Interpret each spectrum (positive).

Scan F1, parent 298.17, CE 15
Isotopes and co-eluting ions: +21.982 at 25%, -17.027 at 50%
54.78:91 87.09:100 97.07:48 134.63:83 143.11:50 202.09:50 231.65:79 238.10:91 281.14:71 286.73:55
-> Ion formula probably C12H28NO5S+. The call may need more than this one scan. It comes off at 660 s.

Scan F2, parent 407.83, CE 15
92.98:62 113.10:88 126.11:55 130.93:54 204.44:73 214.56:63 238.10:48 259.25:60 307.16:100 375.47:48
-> Likely multiply charged ion. Another ion of the same compound would help confirm this. The spectrum may be mixed. It comes off at 690 s.

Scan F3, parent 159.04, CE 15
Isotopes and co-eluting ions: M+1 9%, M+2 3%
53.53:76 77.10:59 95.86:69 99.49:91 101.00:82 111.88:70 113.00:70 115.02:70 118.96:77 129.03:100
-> Ion formula probably C10H7O2+. The call may need more than this one scan. It comes off at 826 s.

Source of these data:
Instrument: Waters SYNAPT G2-S
